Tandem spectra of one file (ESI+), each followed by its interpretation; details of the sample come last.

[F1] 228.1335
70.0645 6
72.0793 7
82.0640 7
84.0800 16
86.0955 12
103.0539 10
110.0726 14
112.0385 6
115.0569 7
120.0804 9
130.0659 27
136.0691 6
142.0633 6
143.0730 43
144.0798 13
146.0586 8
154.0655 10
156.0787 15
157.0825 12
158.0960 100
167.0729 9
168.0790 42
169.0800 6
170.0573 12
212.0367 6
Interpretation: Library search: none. No formula scored well. By mass alone: 112.0385 C5H6NO2+, 86.0955 C5H12N+, 84.0800 C5H10N+, 82.0640 C5H8N+, 70.0645 C4H8N+. Commonly read as 84.0800 (lysine or pipecolate immonium), though other structures fit. Retention time: 2.3 min.

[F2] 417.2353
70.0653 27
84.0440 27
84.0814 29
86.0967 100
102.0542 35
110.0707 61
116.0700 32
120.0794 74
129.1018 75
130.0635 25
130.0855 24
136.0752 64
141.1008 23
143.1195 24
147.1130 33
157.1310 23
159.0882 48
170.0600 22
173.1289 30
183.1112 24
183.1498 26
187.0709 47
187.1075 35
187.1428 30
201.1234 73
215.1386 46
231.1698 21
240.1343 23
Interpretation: Likely formula C18H32N4O7 ([M+H]+, ion C18H33N4O7+). This scan alone may not settle the call. Confidence 0.84. Retention time: 2.5 min.
Peaks:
231.1698 = C11H23N2O3+
215.1386 = C10H19N2O3+
201.1234 = C9H17N2O3+
187.1428 = C9H19N2O2+
187.1075 = C8H15N2O3+
187.0709 = C7H11N2O4+
183.1112 = C9H15N2O2+
170.0600 = C11H8NO+
147.1130 = C6H15N2O2+
141.1008 = C7H13N2O+
136.0752 = C8H10NO+
130.0855 = C6H12NO2+
129.1018 = C6H13N2O+
116.0700 = C5H10NO2+
110.0707 = C5H8N3+
102.0542 = C4H8NO2+
86.0967 = C5H12N+
84.0814 = C5H10N+
84.0440 = C4H6NO+
70.0653 = C4H8N+

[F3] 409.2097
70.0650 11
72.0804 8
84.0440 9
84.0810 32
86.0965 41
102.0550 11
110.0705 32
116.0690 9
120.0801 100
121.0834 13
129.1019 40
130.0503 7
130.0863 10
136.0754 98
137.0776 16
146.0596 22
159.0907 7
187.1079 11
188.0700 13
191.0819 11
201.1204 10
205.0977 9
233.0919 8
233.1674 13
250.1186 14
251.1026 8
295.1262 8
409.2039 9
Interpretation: Tentatively Tyr-Leu-Asn, CC(C)CC(NC(=O)C(N)Cc1ccc(O)cc1)C(=O)NC(CC(N)=O)C(=O)O or a related isomer (C19H28N4O6, [M+H]+). Confidence 0.51. Retention time: 2.6 min.
Peaks:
409.2039 = C19H29N4O6+ (precursor)
295.1262 = C14H19N2O5+
251.1026 = C12H15N2O4+
233.0919 = C12H13N2O3+
188.0700 = C11H10NO2+
187.1079 = C8H15N2O3+
159.0907 = C10H11N2+
146.0596 = C9H8NO+
136.0754 = C8H10NO+
130.0863 = C6H12NO2+
129.1019 = C6H13N2O+
110.0705 = C5H8N3+
102.0550 = C4H8NO2+
86.0965 = C5H12N+
84.0810 = C5H10N+
84.0440 = C4H6NO+
72.0804 = C4H10N+
70.0650 = C4H8N+

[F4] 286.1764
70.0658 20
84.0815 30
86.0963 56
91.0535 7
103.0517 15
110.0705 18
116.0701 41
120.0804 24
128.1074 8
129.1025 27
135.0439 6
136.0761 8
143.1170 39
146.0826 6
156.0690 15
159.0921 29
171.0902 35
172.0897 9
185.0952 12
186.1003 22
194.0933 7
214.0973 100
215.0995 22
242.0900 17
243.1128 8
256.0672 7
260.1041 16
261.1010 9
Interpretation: Ion formula C13H24N3O4+; adduct and structure open. This scan alone may not settle the call. Retention time: 2.2 min.

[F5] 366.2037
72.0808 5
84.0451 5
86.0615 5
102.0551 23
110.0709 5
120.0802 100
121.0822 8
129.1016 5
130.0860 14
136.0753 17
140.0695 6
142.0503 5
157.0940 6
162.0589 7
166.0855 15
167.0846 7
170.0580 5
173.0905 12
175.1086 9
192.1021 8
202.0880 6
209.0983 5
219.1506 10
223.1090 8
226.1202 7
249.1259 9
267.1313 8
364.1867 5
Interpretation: Ion formula probably C18H28N3O5+. This scan alone may not settle the call. Confidence 0.87. Retention time: 1.6 min.
Peaks:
267.1313 = C13H19N2O4+ (C5H9NO lost)
192.1021 = C11H14NO2+
173.0905 = C7H13N2O3+
167.0846 = C13H11+
166.0855 = C9H12NO2+
140.0695 = C7H10NO2+
136.0753 = C8H10NO+
130.0860 = C6H12NO2+
129.1016 = C6H13N2O+
110.0709 = C5H8N3+
102.0551 = C4H8NO2+
72.0808 = C4H10N+
Structure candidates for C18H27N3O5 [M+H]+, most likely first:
Phe-Ser-Leu, CC(C)CC(NC(=O)C(CO)NC(=O)C(N)Cc1ccccc1)C(=O)O: 0.04
Tyr-Ile-Ala, CCC(C)C(NC(=O)C(N)Cc1ccc(O)cc1)C(=O)NC(C)C(=O)O: 0.03
Leu-Ser-Phe, CC(C)CC(N)C(=O)NC(CO)C(=O)NC(Cc1ccccc1)C(=O)O: 0.03
none of these: 0.90

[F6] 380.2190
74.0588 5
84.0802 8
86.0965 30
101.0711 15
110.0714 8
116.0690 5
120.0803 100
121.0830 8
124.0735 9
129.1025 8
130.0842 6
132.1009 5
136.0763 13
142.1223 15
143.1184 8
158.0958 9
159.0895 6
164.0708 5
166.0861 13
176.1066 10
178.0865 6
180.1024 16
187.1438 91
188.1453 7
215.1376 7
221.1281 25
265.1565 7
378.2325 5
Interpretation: Tentatively Thr-Leu-Phe, CC(C)CC(NC(=O)C(N)C(C)O)C(=O)NC(Cc1ccccc1)C(=O)O or a related isomer (C19H29N3O5, [M+H]+). Class: Polypeptides. Confidence 0.52. Retention time: 3.0 min.
Peaks:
221.1281 = C12H17N2O2+
215.1376 = C10H19N2O3+
187.1438 = C9H19N2O2+
176.1066 = C11H14NO+
166.0861 = C9H12NO2+
164.0708 = C9H10NO2+
158.0958 = C11H12N+
142.1223 = C8H16NO+
132.1009 = C6H14NO2+
129.1025 = C6H13N2O+
110.0714 = C5H8N3+
101.0711 = C4H9N2O+
86.0965 = C5H12N+
84.0802 = C5H10N+
74.0588 = C3H8NO+
Structure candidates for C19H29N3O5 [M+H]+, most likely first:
Thr-Leu-Phe, CC(C)CC(NC(=O)C(N)C(C)O)C(=O)NC(Cc1ccccc1)C(=O)O: 0.09
Thr-Phe-Leu, CC(C)CC(NC(=O)C(Cc1ccccc1)NC(=O)C(N)C(C)O)C(=O)O: 0.06
Thr-Phe-Ile, CCC(C)C(NC(=O)C(Cc1ccccc1)NC(=O)C(N)C(C)O)C(=O)O: 0.04
Thr-Ile-Phe, CCC(C)C(NC(=O)C(N)C(C)O)C(=O)NC(Cc1ccccc1)C(=O)O: 0.04
none of these: 0.77

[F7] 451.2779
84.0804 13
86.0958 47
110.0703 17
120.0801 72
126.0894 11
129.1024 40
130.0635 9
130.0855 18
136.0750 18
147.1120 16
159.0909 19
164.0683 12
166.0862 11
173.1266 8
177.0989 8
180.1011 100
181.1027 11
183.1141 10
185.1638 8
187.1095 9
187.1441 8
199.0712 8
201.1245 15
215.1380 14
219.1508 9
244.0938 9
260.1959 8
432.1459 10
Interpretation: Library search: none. No formula scored well. By mass alone: 166.0862 C9H12NO2+, 159.0909 C10H11N2+, 147.1120 C6H15N2O2+, 129.1024 C6H13N2O+, 110.0703 C5H8N3+, 86.0958 C5H12N+, 84.0804 C5H10N+. Commonly read as 159.0909 (tryptophan immonium), 110.0703 (histidine immonium), 86.0958 (leucine or isoleucine immonium), though other structures fit. Retention time: 3.1 min.

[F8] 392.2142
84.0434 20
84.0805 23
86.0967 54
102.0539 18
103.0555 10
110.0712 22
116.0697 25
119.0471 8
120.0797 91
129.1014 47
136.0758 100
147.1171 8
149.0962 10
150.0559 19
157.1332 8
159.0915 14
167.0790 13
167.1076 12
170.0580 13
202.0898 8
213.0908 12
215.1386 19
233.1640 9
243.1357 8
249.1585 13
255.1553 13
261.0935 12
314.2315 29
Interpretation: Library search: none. Formula candidates: C15H30N5O7+ (score 0.11, explains 92%). By mass alone: 157.1332 C8H17N2O+, 149.0962 C10H13O+, 136.0758 C8H10NO+, 116.0697 C5H10NO2+, 102.0539 C4H8NO2+, 86.0967 C5H12N+, 84.0805 C5H10N+, 84.0434 C4H6NO+. Commonly read as 136.0758 (tyrosine immonium), 86.0967 (leucine or isoleucine immonium), 84.0805 (lysine or pipecolate immonium), though other structures fit. Retention time: 2.4 min.

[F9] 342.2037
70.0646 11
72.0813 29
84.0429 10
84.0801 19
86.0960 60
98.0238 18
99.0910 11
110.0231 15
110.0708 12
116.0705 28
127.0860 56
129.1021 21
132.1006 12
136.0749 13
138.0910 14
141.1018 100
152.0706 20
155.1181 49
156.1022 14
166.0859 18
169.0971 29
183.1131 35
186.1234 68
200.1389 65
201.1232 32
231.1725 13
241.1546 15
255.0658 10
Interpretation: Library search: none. No formula scored well. By mass alone: 155.1181 C8H15N2O+, 152.0706 C8H10NO2+, 141.1018 C7H13N2O+, 138.0910 C8H12NO+, 129.1021 C6H13N2O+, 116.0705 C5H10NO2+, 110.0231 C5H4NO2+, 99.0910 C5H11N2+, 98.0238 C4H4NO2+, 86.0960 C5H12N+, 84.0801 C5H10N+, 72.0813 C4H10N+, 70.0646 C4H8N+. Commonly read as 86.0960 (leucine or isoleucine immonium), 84.0801 (lysine or pipecolate immonium), though other structures fit. Retention time: 2.2 min.

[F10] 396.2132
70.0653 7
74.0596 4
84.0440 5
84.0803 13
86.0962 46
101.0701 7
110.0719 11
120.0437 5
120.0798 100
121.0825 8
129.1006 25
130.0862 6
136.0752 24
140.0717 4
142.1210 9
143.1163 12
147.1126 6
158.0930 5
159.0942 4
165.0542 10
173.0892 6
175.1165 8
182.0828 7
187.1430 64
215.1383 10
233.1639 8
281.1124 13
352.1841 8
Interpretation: Tentatively Leu-Tyr-Thr, CC(C)CC(N)C(=O)NC(Cc1ccc(O)cc1)C(=O)NC(C(=O)O)C(C)O or a related isomer (C19H29N3O6, [M+H]+). Confidence 0.51. Retention time: 2.4 min.
Peaks:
352.1841 = C17H26N3O5+ (C2H4O lost)
281.1124 = C13H17N2O5+
233.1639 = C14H21N2O+
215.1383 = C10H19N2O3+
187.1430 = C9H19N2O2+
165.0542 = C9H9O3+
147.1126 = C6H15N2O2+
143.1163 = C7H15N2O+
136.0752 = C8H10NO+
130.0862 = C6H12NO2+
120.0437 = C7H6NO+
101.0701 = C4H9N2O+
86.0962 = C5H12N+
84.0803 = C5H10N+
84.0440 = C4H6NO+
74.0596 = C3H8NO+
70.0653 = C4H8N+

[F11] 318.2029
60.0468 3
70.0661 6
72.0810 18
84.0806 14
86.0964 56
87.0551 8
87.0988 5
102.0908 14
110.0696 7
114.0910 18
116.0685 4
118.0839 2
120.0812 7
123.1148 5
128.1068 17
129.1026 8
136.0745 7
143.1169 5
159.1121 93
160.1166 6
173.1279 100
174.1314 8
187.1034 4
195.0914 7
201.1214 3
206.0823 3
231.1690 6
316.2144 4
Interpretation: Tentatively Ser-Val-Leu, CC(C)CC(NC(=O)C(NC(=O)C(N)CO)C(C)C)C(=O)O or a related isomer (C14H27N3O5, [M+H]+). Class: Carboxylic acids and derivatives. Confidence 0.51. Retention time: 2.3 min.
Peaks:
231.1690 = C11H23N2O3+ (C3H5NO2 lost)
173.1279 = C8H17N2O2+
159.1121 = C7H15N2O2+
143.1169 = C7H15N2O+
136.0745 = C8H10NO+
129.1026 = C6H13N2O+
128.1068 = C7H14NO+
114.0910 = C6H12NO+
102.0908 = C5H12NO+
87.0551 = C3H7N2O+
86.0964 = C5H12N+
84.0806 = C5H10N+
72.0810 = C4H10N+
Structure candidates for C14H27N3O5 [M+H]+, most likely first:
Ser-Val-Ile, CCC(C)C(NC(=O)C(NC(=O)C(N)CO)C(C)C)C(=O)O: 0.20
Ser-Val-Leu, CC(C)CC(NC(=O)C(NC(=O)C(N)CO)C(C)C)C(=O)O: 0.15
Ser-Leu-Val, CC(C)CC(NC(=O)C(N)CO)C(=O)NC(C(=O)O)C(C)C: 0.07
none of these: 0.58

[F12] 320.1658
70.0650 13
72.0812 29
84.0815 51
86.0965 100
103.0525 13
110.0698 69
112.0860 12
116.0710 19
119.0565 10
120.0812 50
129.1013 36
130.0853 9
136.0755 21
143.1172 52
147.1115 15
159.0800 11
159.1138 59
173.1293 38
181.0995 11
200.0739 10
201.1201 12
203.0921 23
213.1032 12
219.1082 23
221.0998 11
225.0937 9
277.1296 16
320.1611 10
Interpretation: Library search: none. No formula scored well. By mass alone: 136.0755 C8H10NO+, 112.0860 C5H10N3+, 86.0965 C5H12N+, 72.0812 C4H10N+, 70.0650 C4H8N+. Commonly read as 136.0755 (tyrosine immonium), 86.0965 (leucine or isoleucine immonium), though other structures fit. Retention time: 2.4 min.

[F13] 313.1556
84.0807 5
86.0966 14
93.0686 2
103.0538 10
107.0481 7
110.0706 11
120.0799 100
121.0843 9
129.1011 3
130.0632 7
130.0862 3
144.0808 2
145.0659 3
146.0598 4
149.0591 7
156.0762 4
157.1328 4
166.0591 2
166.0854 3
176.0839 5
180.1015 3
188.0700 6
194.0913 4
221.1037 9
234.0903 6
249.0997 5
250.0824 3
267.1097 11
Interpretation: Likely Phe-Phe, NC(Cc1ccccc1)C(=O)NC(Cc1ccccc1)C(=O)O or a close isomer (C18H20N2O3, [M+H]+). Class: Carboxylic acids and derivatives. Confidence 0.82. Retention time: 3.0 min.
Peaks:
249.0997 = C16H13N2O+ (C2H8O2 lost)
234.0903 = C16H12NO+ (C2H9NO2 lost)
188.0700 = C11H10NO2+
149.0591 = C9H9O2+
146.0598 = C9H8NO+
107.0481 = C7H7O+
103.0538 = C8H7+
86.0966 = C5H12N+
84.0807 = C5H10N+
Structure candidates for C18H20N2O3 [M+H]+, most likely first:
Phe-Phe, NC(Cc1ccccc1)C(=O)NC(Cc1ccccc1)C(=O)O: 0.82
none of these: 0.18

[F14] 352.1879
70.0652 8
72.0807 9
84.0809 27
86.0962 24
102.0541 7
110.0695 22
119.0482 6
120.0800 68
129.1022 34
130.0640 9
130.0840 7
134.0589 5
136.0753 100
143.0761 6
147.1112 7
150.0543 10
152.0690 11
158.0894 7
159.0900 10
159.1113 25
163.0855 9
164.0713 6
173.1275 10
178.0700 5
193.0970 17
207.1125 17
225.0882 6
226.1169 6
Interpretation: Likely formula C17H25N3O5 ([M+H]+, ion C17H26N3O5+). Confidence 0.90. Retention time: 2.6 min.
Peaks:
226.1169 = C10H16N3O3+
207.1125 = C11H15N2O2+
193.0970 = C10H13N2O2+
178.0700 = C6H12NO5+
173.1275 = C8H17N2O2+
163.0855 = C9H11N2O+
159.1113 = C7H15N2O2+
152.0690 = C8H10NO2+
150.0543 = C8H8NO2+
147.1112 = C6H15N2O2+
136.0753 = C8H10NO+
134.0589 = C8H8NO+
130.0640 = C9H8N+
129.1022 = C6H13N2O+
119.0482 = C8H7O+
102.0541 = C4H8NO2+
86.0962 = C5H12N+
84.0809 = C5H10N+
72.0807 = C4H10N+
70.0652 = C4H8N+

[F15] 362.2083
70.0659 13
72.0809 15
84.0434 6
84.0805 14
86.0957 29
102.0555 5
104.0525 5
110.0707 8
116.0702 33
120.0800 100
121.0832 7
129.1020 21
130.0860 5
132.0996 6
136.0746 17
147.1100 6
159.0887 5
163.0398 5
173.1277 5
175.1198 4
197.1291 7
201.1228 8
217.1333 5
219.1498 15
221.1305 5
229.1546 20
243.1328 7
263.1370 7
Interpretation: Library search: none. Formula candidates: C19H28N3O4+ (score 0.26, explains 80%). By mass alone: 130.0860 C6H12NO2+, 129.1020 C6H13N2O+, 116.0702 C5H10NO2+, 110.0707 C5H8N3+, 86.0957 C5H12N+, 84.0805 C5H10N+, 84.0434 C4H6NO+, 72.0809 C4H10N+. Commonly read as 86.0957 (leucine or isoleucine immonium), though other structures fit. Retention time: 2.7 min.

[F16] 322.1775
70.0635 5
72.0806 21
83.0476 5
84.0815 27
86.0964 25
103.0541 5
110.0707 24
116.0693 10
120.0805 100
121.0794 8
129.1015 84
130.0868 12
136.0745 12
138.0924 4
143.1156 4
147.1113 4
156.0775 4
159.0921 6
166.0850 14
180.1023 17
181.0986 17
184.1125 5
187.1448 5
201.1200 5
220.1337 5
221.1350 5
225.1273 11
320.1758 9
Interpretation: Likely formula C16H23N3O4 ([M+H]+, ion C16H24N3O4+). Confidence 0.83. Retention time: 2.7 min.
Peaks:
166.0850 = C9H12NO2+
147.1113 = C6H15N2O2+
136.0745 = C8H10NO+
129.1015 = C6H13N2O+
116.0693 = C5H10NO2+
110.0707 = C5H8N3+
103.0541 = C8H7+
86.0964 = C5H12N+
72.0806 = C4H10N+

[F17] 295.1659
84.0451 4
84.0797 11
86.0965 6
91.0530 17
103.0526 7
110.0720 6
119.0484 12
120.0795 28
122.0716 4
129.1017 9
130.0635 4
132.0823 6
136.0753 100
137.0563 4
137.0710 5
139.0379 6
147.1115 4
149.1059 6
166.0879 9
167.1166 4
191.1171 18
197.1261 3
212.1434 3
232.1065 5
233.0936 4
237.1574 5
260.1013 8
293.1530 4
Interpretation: Likely H-Tyr-Leu-OH, CC(C)CC(NC(=O)C(N)Cc1ccc(O)cc1)C(=O)O or a close isomer (C15H22N2O4, [M+H]+). Class: Carboxylic acids and derivatives. Confidence 0.78. Retention time: 1.5 min.
Peaks:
237.1574 = C13H21N2O2+ (C2H2O2 lost)
191.1171 = C11H15N2O+
167.1166 = C9H15N2O+
149.1059 = C9H13N2+
139.0379 = C7H7O3+
137.0710 = C7H9N2O+
136.0753 = C8H10NO+
129.1017 = C6H13N2O+
119.0484 = C8H7O+
91.0530 = C7H7+
86.0965 = C5H12N+
84.0797 = C5H10N+

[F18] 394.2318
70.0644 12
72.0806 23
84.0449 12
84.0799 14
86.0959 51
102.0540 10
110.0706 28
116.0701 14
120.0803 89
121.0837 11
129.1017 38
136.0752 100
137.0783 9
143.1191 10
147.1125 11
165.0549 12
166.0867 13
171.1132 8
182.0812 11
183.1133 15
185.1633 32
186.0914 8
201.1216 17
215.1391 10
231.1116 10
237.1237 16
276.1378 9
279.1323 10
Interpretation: Ion formula probably C20H32N3O5+. Confidence 0.67. Retention time: 2.6 min.
Peaks:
279.1323 = C14H19N2O4+
276.1378 = C19H18NO+
231.1116 = C13H15N2O2+
215.1391 = C10H19N2O3+
201.1216 = C9H17N2O3+
186.0914 = C12H12NO+
185.1633 = C10H21N2O+
182.0812 = C9H12NO3+
165.0549 = C9H9O3+
147.1125 = C6H15N2O2+
136.0752 = C8H10NO+
129.1017 = C6H13N2O+
116.0701 = C5H10NO2+
110.0706 = C5H8N3+
102.0540 = C4H8NO2+
86.0959 = C5H12N+
84.0799 = C5H10N+
84.0449 = C4H6NO+
72.0806 = C4H10N+
70.0644 = C4H8N+

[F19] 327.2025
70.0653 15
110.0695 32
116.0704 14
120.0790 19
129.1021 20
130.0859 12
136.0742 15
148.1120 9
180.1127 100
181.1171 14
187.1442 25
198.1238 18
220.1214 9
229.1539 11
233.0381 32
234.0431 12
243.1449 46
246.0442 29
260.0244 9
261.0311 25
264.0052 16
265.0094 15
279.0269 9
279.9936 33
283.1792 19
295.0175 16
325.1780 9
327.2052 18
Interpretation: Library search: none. No formula scored well. By mass alone: 148.1120 C10H14N+, 130.0859 C6H12NO2+, 129.1021 C6H13N2O+, 116.0704 C5H10NO2+, 70.0653 C4H8N+. Commonly read as 70.0653 (proline immonium), though other structures fit. Retention time: 1.4 min.

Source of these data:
Source: Homo sapiens
Instrument: maXis
Run details: material: homogenized human fecal material; method: positive polarity, maXis Q-TOF
Dataset: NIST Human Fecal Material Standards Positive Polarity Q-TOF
